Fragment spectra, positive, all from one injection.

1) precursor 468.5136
100.112  14, 114.128  13, 240.268  11, 254.284  21, 268.300  19, 272.295  221 <C17H38NO+>
282.316  108 <C19H40N+>, 296.332  12, 300.326  26, 324.362  22, 338.378  719 <C23H48N+>, 339.386  22
340.394  352 <C23H50N+>, 356.389  999 <C23H50NO+>, 394.441  15, 412.452  88 <C27H58NO+>, 424.488  34, 468.514  355 <precursor>
Identity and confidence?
C31H66NO+; most likely C31H66NO as [M]+. No structure assigned. Likely class: Organonitrogen compounds. tR 69.5 min.

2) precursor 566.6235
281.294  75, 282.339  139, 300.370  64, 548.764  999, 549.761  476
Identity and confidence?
The ion is C38H80NO+. A better scan would help confirm this. tR 69.5 min.

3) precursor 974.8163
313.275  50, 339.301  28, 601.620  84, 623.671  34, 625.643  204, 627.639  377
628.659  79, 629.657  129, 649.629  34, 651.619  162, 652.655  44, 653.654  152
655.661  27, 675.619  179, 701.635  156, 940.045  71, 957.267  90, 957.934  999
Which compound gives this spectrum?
Best ion formula, uncertain: C63H108NO6+. tR 69.8 min.

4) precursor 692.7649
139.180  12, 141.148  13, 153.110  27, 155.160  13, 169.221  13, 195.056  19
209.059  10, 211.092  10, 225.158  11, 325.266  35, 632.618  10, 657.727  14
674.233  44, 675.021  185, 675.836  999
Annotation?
Likely inorganic or metal-containing ion. A better scan would help confirm this. tR 70.7 min.

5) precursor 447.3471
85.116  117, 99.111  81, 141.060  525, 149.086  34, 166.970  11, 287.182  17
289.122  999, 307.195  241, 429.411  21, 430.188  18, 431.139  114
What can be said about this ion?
Best ion formula, uncertain: C28H47O4+. A better scan would help confirm this. Some main peaks are unassigned, so the spectrum may be mixed. tR 69.9 min.

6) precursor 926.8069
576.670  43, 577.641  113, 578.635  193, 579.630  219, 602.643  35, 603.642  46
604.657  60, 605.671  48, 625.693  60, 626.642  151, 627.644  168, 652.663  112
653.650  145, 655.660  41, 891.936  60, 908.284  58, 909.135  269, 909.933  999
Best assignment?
Best ion formula, uncertain: C59H106NO6+. The selected precursor is its M+2 isotope peak. tR 70.0 min.

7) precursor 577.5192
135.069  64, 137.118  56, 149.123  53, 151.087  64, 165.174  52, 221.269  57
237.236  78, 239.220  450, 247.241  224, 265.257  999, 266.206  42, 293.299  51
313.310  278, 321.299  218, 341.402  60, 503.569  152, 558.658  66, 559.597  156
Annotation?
Best ion formula, uncertain: C37H69O4+. tR 70.9 min.

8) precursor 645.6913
95.086  657 <C7H11+>, 97.101  503 <C7H13+>, 99.081  186 <C6H11O+>, 109.101  992 <C8H13+>, 111.117  351 <C8H15+>, 113.096  97 <C7H13O+>
121.101  67 <C9H13+>, 123.117  999 <C9H15+>, 125.133  154 <C9H17+>, 127.112  70 <C8H15O+>, 137.133  458 <C10H17+>, 141.127  129 <C9H17O+>
151.148  310 <C11H19+>, 165.164  243 <C12H21+>, 179.179  64 <C13H23+>, 183.175  66 <C12H23O+>, 211.206  64 <C14H27O+>, 645.691  331 <precursor>
Identity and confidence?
Best ion formula, uncertain: C45H89O+. tR 70.3 min.

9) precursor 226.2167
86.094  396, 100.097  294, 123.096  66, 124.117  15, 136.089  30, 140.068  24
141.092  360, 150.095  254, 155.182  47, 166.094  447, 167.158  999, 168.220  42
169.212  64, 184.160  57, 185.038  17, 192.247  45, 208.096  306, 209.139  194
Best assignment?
Best ion formula, uncertain: C14H28NO+. A better scan would help confirm this. Some main peaks are unassigned, so the spectrum may be mixed. tR 70.6 min.

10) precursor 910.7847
313.294  50, 563.612  369 <C39H79O+>, 565.581  49, 577.625  137 <C40H81O+>, 589.663  372 <C42H85+>, 591.635  329
611.606  144, 623.600  99 <C40H79O4+>, 625.636  186, 637.633  181 <C45H81O+>, 639.718  63, 651.657  58
847.645  33, 863.822  48, 875.899  60, 892.026  37, 893.254  181, 893.916  999
What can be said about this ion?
Best ion formula, uncertain: C58H104NO6+. tR 69.8 min.

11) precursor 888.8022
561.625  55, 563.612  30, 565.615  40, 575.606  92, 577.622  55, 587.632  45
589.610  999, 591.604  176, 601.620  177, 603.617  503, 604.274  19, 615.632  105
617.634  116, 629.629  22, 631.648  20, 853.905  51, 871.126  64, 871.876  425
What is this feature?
The ion is C56H106NO6+. A better scan would help confirm this. tR 70.6 min.

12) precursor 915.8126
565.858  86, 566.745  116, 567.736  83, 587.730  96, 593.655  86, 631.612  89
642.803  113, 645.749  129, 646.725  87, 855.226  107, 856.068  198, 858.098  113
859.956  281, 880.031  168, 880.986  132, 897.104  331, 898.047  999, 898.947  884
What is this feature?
Best ion formula, uncertain: C57H107N2O6+. This ion alone may not settle the call. Some main peaks are unassigned, so the spectrum may be mixed. tR 70.3 min.

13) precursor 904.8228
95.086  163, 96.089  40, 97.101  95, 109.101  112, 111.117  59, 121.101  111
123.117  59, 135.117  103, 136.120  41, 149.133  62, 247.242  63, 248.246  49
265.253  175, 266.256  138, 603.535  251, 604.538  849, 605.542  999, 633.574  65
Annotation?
Best ion formula, uncertain: C57H108NO6+. The selected precursor is its M+2 isotope peak. tR 70.9 min.

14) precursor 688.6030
257.211  11, 369.373  999 <C24H49O2+>, 370.286  17, 431.134  16, 432.451  11, 492.738  17
503.491  20, 589.767  11, 629.639  15, 630.735  26, 631.843  14, 644.801  10
652.974  15, 656.625  13, 660.910  16, 669.740  57, 670.782  114, 671.672  162
What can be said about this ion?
Best ion formula, uncertain: C47H78NO2+. A better scan would help confirm this. tR 70.8 min.

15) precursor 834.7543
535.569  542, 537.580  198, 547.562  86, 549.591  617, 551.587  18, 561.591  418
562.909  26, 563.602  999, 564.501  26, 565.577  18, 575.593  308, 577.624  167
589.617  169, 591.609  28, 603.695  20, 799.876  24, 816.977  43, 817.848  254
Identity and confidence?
Best ion formula, uncertain: C52H100NO6+. tR 69.8 min.

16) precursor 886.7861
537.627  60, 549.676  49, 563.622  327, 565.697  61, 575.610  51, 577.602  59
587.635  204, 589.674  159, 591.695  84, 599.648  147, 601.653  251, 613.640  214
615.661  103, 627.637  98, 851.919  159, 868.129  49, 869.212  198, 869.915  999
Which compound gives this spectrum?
Best ion formula, uncertain: C56H104NO6+. tR 70.1 min.

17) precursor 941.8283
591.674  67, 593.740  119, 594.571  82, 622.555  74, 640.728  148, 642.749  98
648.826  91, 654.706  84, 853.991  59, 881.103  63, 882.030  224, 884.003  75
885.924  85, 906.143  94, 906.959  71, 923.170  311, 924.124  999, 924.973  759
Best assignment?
Best ion formula, uncertain: C59H109N2O6+. This ion alone may not settle the call. tR 70.4 min.

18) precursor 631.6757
95.086  644 <C7H11+>, 97.101  581 <C7H13+>, 99.081  248 <C6H11O+>, 109.101  999 <C8H13+>, 111.117  563 <C8H15+>, 123.117  958 <C9H15+>
125.132  217 <C9H17+>, 137.133  501 <C10H17+>, 141.127  113 <C9H17O+>, 151.148  552 <C11H19+>, 165.164  314 <C12H21+>, 169.159  125 <C11H21O+>
179.179  106 <C13H23+>, 193.195  124 <C14H25+>, 211.206  96 <C14H27O+>, 253.253  123 <C17H33O+>, 337.346  97 <C23H45O+>, 631.680  992 <precursor>
Best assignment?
Best ion formula, uncertain: C44H87O+. tR 70.0 min.

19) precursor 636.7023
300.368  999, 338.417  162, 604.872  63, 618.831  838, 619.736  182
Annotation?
Best ion formula, uncertain: C43H90NO+. tR 70.6 min.

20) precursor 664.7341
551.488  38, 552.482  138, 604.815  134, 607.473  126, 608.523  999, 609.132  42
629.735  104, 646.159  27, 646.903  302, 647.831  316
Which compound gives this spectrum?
Likely inorganic or metal-containing ion. tR 70.3 min.

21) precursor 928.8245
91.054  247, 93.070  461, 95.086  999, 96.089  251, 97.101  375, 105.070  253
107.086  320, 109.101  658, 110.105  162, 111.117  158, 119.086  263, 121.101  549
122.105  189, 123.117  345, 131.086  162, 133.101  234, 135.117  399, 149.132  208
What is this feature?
By mass alone: 149.132 C11H17+, 135.117 C10H15+, 133.101 C10H13+, 131.086 C10H11+, 123.117 C9H15+, 121.101 C9H13+, 119.086 C9H11+, 111.117 C8H15+, 109.101 C8H13+, 107.086 C8H11+, 105.070 C8H9+, 97.101 C7H13+, 95.086 C7H11+, 93.070 C7H9+, 91.054 C7H7+. Possible markers: 91.054 (benzyl or tropylium). Formula: undetermined. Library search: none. tR 70.6 min.

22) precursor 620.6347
239.297  16, 282.334  79, 298.347  863 <C20H44N+>, 308.361  59, 326.380  200 <C22H48N+>, 336.398  20
338.414  516, 354.410  999 <C24H52N+>, 355.244  21, 364.424  346, 365.281  11, 382.431  998
383.224  23, 591.821  12, 602.770  37
What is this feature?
The ion is C41H82NO2+. A better scan would help confirm this. tR 70.4 min.

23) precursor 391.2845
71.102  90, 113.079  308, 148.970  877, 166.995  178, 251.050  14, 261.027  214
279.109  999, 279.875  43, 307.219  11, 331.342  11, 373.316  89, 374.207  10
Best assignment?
Best ion formula, uncertain: C24H39O4+. A better scan would help confirm this. Some main peaks are unassigned, so the spectrum may be mixed. tR 69.9 min.

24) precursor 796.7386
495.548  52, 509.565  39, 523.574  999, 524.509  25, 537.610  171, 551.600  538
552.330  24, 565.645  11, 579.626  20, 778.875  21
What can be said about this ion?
The ion is C49H98NO6+. A better scan would help confirm this. tR 70.0 min.

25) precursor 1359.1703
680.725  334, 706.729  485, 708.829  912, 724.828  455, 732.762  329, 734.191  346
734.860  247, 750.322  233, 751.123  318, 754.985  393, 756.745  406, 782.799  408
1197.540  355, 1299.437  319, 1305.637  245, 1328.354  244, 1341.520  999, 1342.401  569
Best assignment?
Best ion formula, uncertain: C94H152NO4+. This ion alone may not settle the call. tR 71.0 min.

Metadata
Organism or sample type: Homo sapiens
MS platform: LTQ Orbitrap Velos
Preparation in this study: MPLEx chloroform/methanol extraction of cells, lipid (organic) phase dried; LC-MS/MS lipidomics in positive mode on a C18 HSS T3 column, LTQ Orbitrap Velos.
Study design: Lipidomics of primary human lung fibroblasts infected with recombinant MERS coronavirus (icMERS-CoV) or mock-infected, sampled over a 0 to 48 h time course. The design aims to capture host lipid responses to infection.
Material: primary lung fibroblasts
Method: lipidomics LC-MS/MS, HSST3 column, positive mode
Time: 12 h
Treatment: mock infection (control)
Data set: Primary human fibroblasts Lipidome response to an icMERS coronavirus (GNPS)
Keywords: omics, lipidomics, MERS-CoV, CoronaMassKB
